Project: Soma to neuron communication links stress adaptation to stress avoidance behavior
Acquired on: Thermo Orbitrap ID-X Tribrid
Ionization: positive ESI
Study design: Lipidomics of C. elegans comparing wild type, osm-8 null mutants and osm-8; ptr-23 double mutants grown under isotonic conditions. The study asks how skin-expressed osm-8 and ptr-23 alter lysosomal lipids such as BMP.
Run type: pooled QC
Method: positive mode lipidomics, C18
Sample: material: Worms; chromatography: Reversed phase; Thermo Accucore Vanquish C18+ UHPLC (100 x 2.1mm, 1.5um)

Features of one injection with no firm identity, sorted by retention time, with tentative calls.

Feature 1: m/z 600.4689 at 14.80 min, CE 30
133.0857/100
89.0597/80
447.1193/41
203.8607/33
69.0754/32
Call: Tentatively Polidocanol, CCCCCCCCCCCCOCCOCCOCCOCCOCCOCCOCCOCCOCCO or a related isomer (C30H62O10, [M+NH4]+). This scan alone may not settle the call.
Candidates for C30H62O10 [M+NH4]+, with the chance of each: Polidocanol, CCCCCCCCCCCCOCCOCCOCCOCCOCCOCCOCCOCCOCCO, p=0.57; CCCCCCOCCOCCOCCOCCOCCOCCOCCOCCOCCOCCCCCC, p=0.04; CCCCCCCCOCCOCCOCCOCCOCCOCCOCCOCCOCCOCCCC, p=0.04; CCCCCCCOCCOCCOCCOCCOCCOCCOCCOCCOCCOCCCCC, p=0.04; CCCCCCCCCCCCC(O)COCCOCCOCCOCCOCCOCCOCCOCCO, p=0.03; other, p=0.28
Annotated peaks: 89.0597 C4H9O2+; 133.0857 C6H13O3+

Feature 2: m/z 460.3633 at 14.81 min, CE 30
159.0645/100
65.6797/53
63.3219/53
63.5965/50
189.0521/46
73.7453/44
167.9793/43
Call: Composition C25H50NO6+; not identified further. This scan alone may not settle the call. Some main peaks are unassigned, so the spectrum may be mixed.

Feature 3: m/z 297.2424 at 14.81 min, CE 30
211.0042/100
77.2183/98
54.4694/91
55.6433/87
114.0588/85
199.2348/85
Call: Tentative composition C18H33O3+. This scan alone may not settle the call. Some main peaks are unassigned, so the spectrum may be mixed. The spectrum may be mixed.

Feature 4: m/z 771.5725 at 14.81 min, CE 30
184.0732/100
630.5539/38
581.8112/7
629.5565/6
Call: Tentative composition C43H81NO8P+. Class: Glycerophospholipids. The selected precursor is its M+1 isotope peak.

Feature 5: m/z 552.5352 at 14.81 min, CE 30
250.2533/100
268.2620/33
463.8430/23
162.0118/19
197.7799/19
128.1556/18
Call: A weak lead: Cer 35:1;O2, C35H69NO3, [M+H]+.
Annotated peaks: 250.2533 C17H32N+

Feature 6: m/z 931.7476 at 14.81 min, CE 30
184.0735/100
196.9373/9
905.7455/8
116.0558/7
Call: Probably PS O-46:2, C52H100NO9P, as [M+NH4]+.
Annotated peaks: 184.0735 C5H15NO4P+

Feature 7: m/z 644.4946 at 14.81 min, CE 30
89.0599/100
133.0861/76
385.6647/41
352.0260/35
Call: Tentatively CCCCCCCCCCCCOCCOCCOCCOCCOCCOCCOCCOCCOCCOCCO or a related isomer (C32H66O11, [M+NH4]+).
Candidates for C32H66O11 [M+NH4]+, with the chance of each: CCCCCCCCCCCCOCCOCCOCCOCCOCCOCCOCCOCCOCCOCCO, p=0.52; CCCCCCOCCOCCOCCOCCOCCOCCOCCOCCOCCOCCOCCCCCC, p=0.07; CCCCCCCOCCOCCOCCOCCOCCOCCOCCOCCOCCOCCOCCCCC, p=0.07; other, p=0.34
Annotated peaks: 89.0599 C4H9O2+; 133.0861 C6H13O3+

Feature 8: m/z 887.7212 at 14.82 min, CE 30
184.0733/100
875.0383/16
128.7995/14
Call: Tentative composition C50H100N2O8P+. Class: Glycerophospholipids. This scan alone may not settle the call.
Annotated peaks: 184.0733 C5H15NO4P+

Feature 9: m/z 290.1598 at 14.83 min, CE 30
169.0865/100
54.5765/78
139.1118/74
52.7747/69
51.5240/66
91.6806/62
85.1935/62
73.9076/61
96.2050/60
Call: Tentative composition C13H24NO6+. This scan alone may not settle the call. Some main peaks are unassigned, so the spectrum may be mixed.

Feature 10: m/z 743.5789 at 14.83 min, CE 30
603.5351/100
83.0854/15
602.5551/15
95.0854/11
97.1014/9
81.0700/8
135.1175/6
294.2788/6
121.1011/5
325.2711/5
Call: Tentative composition C42H81NO7P+. The selected precursor is its M+1 isotope peak.

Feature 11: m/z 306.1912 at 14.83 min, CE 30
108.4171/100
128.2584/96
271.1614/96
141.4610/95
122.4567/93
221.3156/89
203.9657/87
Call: Composition C14H28NO6+; not identified further. This ion alone may not settle the call. Some main peaks are unassigned, so the spectrum may be mixed.

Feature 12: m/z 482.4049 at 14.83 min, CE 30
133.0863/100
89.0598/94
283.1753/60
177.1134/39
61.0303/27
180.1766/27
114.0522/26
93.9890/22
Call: Tentatively CCCCCCCCCCCCCOCCOCCOCCOCCOCCOCCO or a related isomer (C25H52O7, [M+NH4]+).
Candidates for C25H52O7 [M+NH4]+, with the chance of each: CCCCCCCCCCCCCOCCOCCOCCOCCOCCOCCO, p=0.44; other, p=0.56
Annotated peaks: 283.1753 C12H27O7+

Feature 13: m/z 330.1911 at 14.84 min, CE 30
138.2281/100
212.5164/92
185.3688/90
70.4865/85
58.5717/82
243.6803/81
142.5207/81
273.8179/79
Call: Tentative composition C16H28NO6+. This scan alone may not settle the call. Some main peaks are unassigned, so the spectrum may be mixed.

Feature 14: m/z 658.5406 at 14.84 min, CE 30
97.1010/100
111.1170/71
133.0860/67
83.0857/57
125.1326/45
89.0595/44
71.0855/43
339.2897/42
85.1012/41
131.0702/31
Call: Tentative composition C41H72NO5+. This scan alone may not settle the call. The spectrum may be mixed.
Annotated peaks: 71.0855 C5H11+; 83.0857 C6H11+; 85.1012 C6H13+; 97.1010 C7H13+; 111.1170 C8H15+; 125.1326 C9H17+; 131.0702 C6H11O3+; 339.2897 C21H39O3+

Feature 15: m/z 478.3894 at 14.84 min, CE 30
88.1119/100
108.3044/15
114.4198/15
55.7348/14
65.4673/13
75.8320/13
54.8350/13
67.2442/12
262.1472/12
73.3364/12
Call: Composition C29H52NO4+; not identified further. This scan alone may not settle the call. Some main peaks are unassigned, so the spectrum may be mixed.
